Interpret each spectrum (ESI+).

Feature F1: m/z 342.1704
342.170 100 precursor
58.066 58 C3H8N+
297.112 54 C18H17O4+ loss of C2H7N
265.086 32 C17H13O3+ loss of C3H11NO
60.056 12
237.090 7 C16H13O2+ loss of C4H11NO2
175.916 6
187.796 5
71.905 5
72.993 5
54.060 5
What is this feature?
The ion is C20H24NO4+. Likely class: Aporphines. Confidence 1.00. RT = 157 s.
Ranked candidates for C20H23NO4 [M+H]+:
0.30 Magnoflorine, COc1cc2c3c(c1[O-])-c1c(ccc(OC)c1O)CC3[N+](C)(C)CC2
0.70 none of these

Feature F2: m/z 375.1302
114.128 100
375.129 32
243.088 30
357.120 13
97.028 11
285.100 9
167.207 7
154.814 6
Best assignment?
Best ion formula, uncertain: C17H19N4O6+. A better scan would help confirm this. RT = 159 s

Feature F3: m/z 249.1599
164.107 100 C10H14NO+ loss of C4H7NO
249.160 89 precursor
123.055 20 C6H7N2O+ loss of C8H14O
207.029 15
86.060 14 C4H8NO+ loss of C10H13NO
219.149 11 C13H19N2O+ loss of CH2O
231.150 11 C14H19N2O+ loss of H2O
98.060 10 C5H8NO+ loss of C9H13NO
125.071 5 C6H9N2O+ loss of C8H12O
Identity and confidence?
C14H21N2O2+; most likely C14H20N2O2 as [M+H]+. No structure assigned. Confidence 0.80. RT = 159 s

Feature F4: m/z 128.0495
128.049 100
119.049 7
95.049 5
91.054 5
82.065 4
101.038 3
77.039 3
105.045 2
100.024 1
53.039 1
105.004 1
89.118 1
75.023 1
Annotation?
Best ion formula, uncertain: C9H6N+. Another ion of the same compound would help confirm this. RT = 160 s

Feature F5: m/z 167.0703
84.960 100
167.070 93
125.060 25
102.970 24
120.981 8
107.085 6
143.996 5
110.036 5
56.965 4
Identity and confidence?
C9H11O3+; most likely C9H10O3 as [M+H]+. No structure assigned. Some main peaks are unassigned, so the spectrum may be mixed. RT = 164 s

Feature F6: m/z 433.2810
433.281 100 precursor
98.060 94 C5H8NO+
178.123 39 C11H16NO+
348.228 32 C19H30N3O3+ loss of C4H7NO
263.176 27 C15H23N2O2+ loss of C8H14N2O2
124.075 16 C7H10NO+
426.189 5
126.091 5 C7H12NO+
421.971 5
251.997 4
143.936 4
Which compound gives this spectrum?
[M+H]+ of C23H36N4O4; best candidate, uncertain: O=C1CCCN1CCC(CC(CCN1CCCC1=O)N1CCCC1=O)N1CCCC1=O. Confidence 0.70. RT = 165 s.
Ranked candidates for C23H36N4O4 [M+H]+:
0.70 O=C1CCCN1CCC(CC(CCN1CCCC1=O)N1CCCC1=O)N1CCCC1=O
0.30 none of these

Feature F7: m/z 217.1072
155.070 100 C8H11O3+ loss of C2H6O2
217.107 61 precursor
111.044 36 C6H7O2+ loss of C4H10O3
147.055 36
173.081 30 C8H13O4+ loss of C2H4O
83.049 17 C5H7O+ loss of C5H10O4
129.054 17 C6H9O3+ loss of C4H8O2
70.065 7
127.075 7 C7H11O2+ loss of C3H6O3
55.055 6 C4H7+ loss of C6H10O5
71.049 6 C4H7O+ loss of C6H10O4
89.023 6 C3H5O3+ loss of C7H12O2
187.795 6
101.060 6 C5H9O2+ loss of C5H8O3
166.076 5
87.044 5 C4H7O2+ loss of C6H10O3
What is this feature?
[M+H]+ of C10H16O5; best candidate, uncertain: Lactone G (AA-DEG), O=C1CCCCC(=O)OCCOCCO1. Confidence 0.59. RT = 167 s.
Ranked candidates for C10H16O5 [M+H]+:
0.59 Lactone G (AA-DEG), O=C1CCCCC(=O)OCCOCCO1
0.41 none of these

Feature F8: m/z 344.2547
86.096 100 C5H12N+
185.165 59 C10H21N2O+ loss of C7H13NO3
72.081 51 C4H10N+
213.160 19 C11H21N2O2+ loss of C6H13NO2
132.101 7 C6H14NO2+
103.962 6
Best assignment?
Tentatively Val-Leu-Ile, CCC(C)C(NC(=O)C(CC(C)C)NC(=O)C(N)C(C)C)C(=O)O or a related isomer (C17H33N3O4, [M+H]+). Likely class: Polypeptides. Confidence 0.52. RT = 176 s.
Ranked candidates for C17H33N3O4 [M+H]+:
0.06 Val-Ile-Ile, CCC(C)C(NC(=O)C(NC(=O)C(N)C(C)C)C(C)CC)C(=O)O
0.04 Val-Ile-Leu, CCC(C)C(NC(=O)C(N)C(C)C)C(=O)NC(CC(C)C)C(=O)O
0.03 Val-Leu-Ile, CCC(C)C(NC(=O)C(CC(C)C)NC(=O)C(N)C(C)C)C(=O)O
0.87 none of these

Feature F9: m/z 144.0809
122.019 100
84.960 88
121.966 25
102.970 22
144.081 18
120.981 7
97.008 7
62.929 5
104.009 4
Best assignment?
Best ion formula, uncertain: C10H10N+. May be an in-source fragment. Some main peaks are unassigned, so the spectrum may be mixed. RT = 179 s

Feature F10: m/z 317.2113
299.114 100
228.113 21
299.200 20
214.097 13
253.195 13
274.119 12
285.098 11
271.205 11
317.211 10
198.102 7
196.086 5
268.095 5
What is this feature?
C20H29O3+; most likely C20H28O3 as [M+H]+. No structure assigned. Some main peaks are unassigned, so the spectrum may be mixed. RT = 179 s

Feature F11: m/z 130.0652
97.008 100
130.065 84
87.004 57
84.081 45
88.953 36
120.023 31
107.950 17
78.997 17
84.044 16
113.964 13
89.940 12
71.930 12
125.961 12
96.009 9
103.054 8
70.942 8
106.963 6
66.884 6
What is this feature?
Best ion formula, uncertain: C9H8N+. May be an in-source fragment. Some main peaks are unassigned, so the spectrum may be mixed. RT = 180 s

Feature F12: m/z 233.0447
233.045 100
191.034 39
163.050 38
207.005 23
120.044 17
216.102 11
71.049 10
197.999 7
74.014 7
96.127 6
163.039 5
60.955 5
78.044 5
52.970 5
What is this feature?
Best ion formula, uncertain: C12H9O5+. A better scan would help confirm this. RT = 181 s

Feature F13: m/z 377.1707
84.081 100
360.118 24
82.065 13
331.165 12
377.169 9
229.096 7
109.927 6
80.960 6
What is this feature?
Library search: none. Ranked ion formulas (unconfirmed): C19H25N2O6+ (67% of fragment height). The first would be C19H24N2O6 as [M+H]+. Under C19H25N2O6+: fragment formulas: 331.165 C18H23N2O4+, 229.096 C13H13N2O2+, 84.081 C5H10N+, 82.065 C5H8N+. Neutral losses: CH2O2 to 331.165. RT = 184 s

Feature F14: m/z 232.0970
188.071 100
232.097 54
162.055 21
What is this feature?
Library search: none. Ranked ion formulas (unconfirmed): C13H14NO3+ (72% of fragment height). RT = 189 s

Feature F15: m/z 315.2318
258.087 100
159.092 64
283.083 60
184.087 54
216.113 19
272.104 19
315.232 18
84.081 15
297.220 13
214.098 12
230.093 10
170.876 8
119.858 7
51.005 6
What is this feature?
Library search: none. Formula: undetermined. Small ions: 84.081 C5H10N+. RT = 189 s

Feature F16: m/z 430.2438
216.123 100 C10H18NO4+
123.117 28 C9H15+
159.065 24 C7H11O4+
430.243 24 precursor
115.039 13 C5H7O3+
84.081 9 C5H10N+ tetrahydropyridinium (piperidine type)
81.070 9 C6H9+
102.091 7 C5H12NO+
176.091 4 C7H14NO4+
99.044 4 C5H7O2+
Which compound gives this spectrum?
Likely COC(=O)CCC(=O)OCCN1C(C)(C)CC(OC(=O)CCC(=O)OC)CC1(C)C (C21H35NO8, [M+H]+). Likely class: Carboxylic acids and derivatives. Confidence 0.78. RT = 189 s.
Ranked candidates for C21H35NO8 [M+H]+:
0.78 COC(=O)CCC(=O)OCCN1C(C)(C)CC(OC(=O)CCC(=O)OC)CC1(C)C
0.22 none of these

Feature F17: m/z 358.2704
86.096 100 C5H12N+
199.181 40 C11H23N2O+ loss of C7H13NO3
227.176 17 C12H23N2O2+ loss of C6H13NO2
205.050 8
245.186 7 C12H25N2O3+ loss of C6H11NO
Which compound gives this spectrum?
C18H36N3O4+; most likely C18H35N3O4 as [M+H]+. No structure assigned. Confidence 0.97. RT = 190 s.
Ranked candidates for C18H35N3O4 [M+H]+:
0.15 Leu-leu-leu, CC(C)CC(N)C(=O)NC(CC(C)C)C(=O)NC(CC(C)C)C(=O)O
0.04 Ile-Ile-Ile, CCC(C)C(N)C(=O)NC(C(=O)NC(C(=O)O)C(C)CC)C(C)CC
0.81 none of these

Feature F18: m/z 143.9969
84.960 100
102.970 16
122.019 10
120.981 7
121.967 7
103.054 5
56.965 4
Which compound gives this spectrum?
Reads as inorganic or metal-containing ion. Confidence 0.80. RT = 192 s

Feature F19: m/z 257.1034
257.104 100 precursor
225.076 12 C12H9N4O+ loss of CH4O
200.082 9 C11H10N3O+ loss of C2H3NO
172.087 5 C10H10N3+ loss of C3H3NO2
214.098 5 C12H12N3O+ loss of HNCO
229.772 4
222.921 3
238.735 3
135.173 3
Identity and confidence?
Best ion formula, uncertain: C13H13N4O2+. Confidence 0.61. RT = 194 s

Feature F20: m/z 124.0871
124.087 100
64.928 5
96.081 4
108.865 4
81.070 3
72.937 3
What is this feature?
The ion is C6H10N3+. A better scan would help confirm this. RT = 199 s

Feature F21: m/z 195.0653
163.039 100 C9H7O3+ loss of CH4O
136.047 54
135.044 27 C8H7O2+ loss of C2H4O2
135.117 26
145.028 23 C9H5O2+ loss of CH6O2
58.065 21
93.070 21 C7H9+ loss of C3H2O4
177.128 13
81.070 12 C6H9+ loss of C4H2O4
149.133 10
119.086 9
153.090 8
59.069 8
95.085 7 C7H11+ loss of C3O4
What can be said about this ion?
C10H11O4+; most likely C10H10O4 as [M+H]+. No structure assigned. Confidence 0.89. RT = 202 s.
Ranked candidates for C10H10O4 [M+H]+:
0.30 Methyl 2,5-dihydroxycinnamate, COC(=O)C=Cc1cc(O)ccc1O
0.10 Methyl caffeate, COC(=O)C=Cc1ccc(O)c(O)c1
0.07 Dimethyl phthalate, COC(=O)c1ccccc1C(=O)OC
0.53 none of these

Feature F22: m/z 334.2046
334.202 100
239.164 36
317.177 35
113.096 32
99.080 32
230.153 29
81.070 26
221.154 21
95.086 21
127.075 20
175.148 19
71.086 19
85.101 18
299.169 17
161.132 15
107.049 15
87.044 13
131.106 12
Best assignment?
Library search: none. Ranked ion formulas (unconfirmed): C16H32NO4S+ (95% of fragment height). Under C16H32NO4S+: fragments: 317.177 C16H29O4S+, 239.164 C14H23O3+, 230.153 C15H20NO+, 221.154 C14H21O2+, 175.148 C13H19+, 161.132 C12H17+, 131.106 C7H15O2+, 127.075 C7H11O2+, 113.096 C7H13O+, 107.049 C7H7O+, 99.080 C6H11O+, 95.086 C7H11+, 87.044 C4H7O2+, 85.101 C6H13+, 81.070 C6H9+, 71.086 C5H11+. Neutral losses: NH3 to 317.177. RT = 205 s

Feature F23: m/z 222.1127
104.071 100 C4H10NO2+ loss of C8H6O
91.054 85 C7H7+ benzyl/tropylium
120.081 13 C8H10N+ loss of C4H6O3
148.075 8 C9H10NO+ loss of C3H6O2
176.071 7 C10H10NO2+ loss of C2H6O
222.112 4 precursor
Which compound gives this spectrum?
Likely ethyl 2-[(2-phenylacetyl)amino]acetate, CCOC(=O)CNC(=O)Cc1ccccc1 (C12H15NO3, [M+H]+). Likely class: Carboxylic acids and derivatives. Confidence 0.72. RT = 206 s.
Ranked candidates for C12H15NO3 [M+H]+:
0.72 ethyl 2-[(2-phenylacetyl)amino]acetate, CCOC(=O)CNC(=O)Cc1ccccc1
0.28 none of these

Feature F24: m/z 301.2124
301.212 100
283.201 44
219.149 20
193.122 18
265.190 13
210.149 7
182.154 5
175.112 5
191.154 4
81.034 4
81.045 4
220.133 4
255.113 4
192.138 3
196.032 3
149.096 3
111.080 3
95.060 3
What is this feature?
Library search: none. Formula: undetermined. Neutral losses: H2O to 283.201, 2 H2O to 265.190, C3H9NO2 to 210.149. Small ions: 149.096 C10H13O+, 111.080 C7H11O+, 95.060 C5H7N2+, 81.045 C4H5N2+, 81.034 C5H5O+. RT = 207 s

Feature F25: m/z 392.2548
120.081 100 C8H10N+
86.096 98 C5H12N+
233.165 58 C14H21N2O+ loss of C7H13NO3
261.159 17 C15H21N2O2+ loss of C6H13NO2
199.180 15 C11H23N2O+ loss of C10H11NO3
279.170 12 C15H23N2O3+ loss of C6H11NO
227.174 7 C12H23N2O2+ loss of C9H11NO2
Identity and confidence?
Tentatively Leu-Leu-Phe, CC(C)CC(N)C(=O)NC(CC(C)C)C(=O)NC(Cc1ccccc1)C(=O)O or a related isomer (C21H33N3O4, [M+H]+). Likely class: Polypeptides. Confidence 0.52. RT = 209 s.
Ranked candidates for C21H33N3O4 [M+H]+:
0.21 Leu-Leu-Phe, CC(C)CC(N)C(=O)NC(CC(C)C)C(=O)NC(Cc1ccccc1)C(=O)O
0.05 Ile-Leu-Phe, CCC(C)C(N)C(=O)NC(CC(C)C)C(=O)NC(Cc1ccccc1)C(=O)O
0.05 Leu-Ile-Phe, CCC(C)C(NC(=O)C(N)CC(C)C)C(=O)NC(Cc1ccccc1)C(=O)O
0.04 Ile-Ile-Phe, CCC(C)C(N)C(=O)NC(C(=O)NC(Cc1ccccc1)C(=O)O)C(C)CC
0.65 none of these

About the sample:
Source given for the study: environmental samples
Instrument: Q Exactive
Sample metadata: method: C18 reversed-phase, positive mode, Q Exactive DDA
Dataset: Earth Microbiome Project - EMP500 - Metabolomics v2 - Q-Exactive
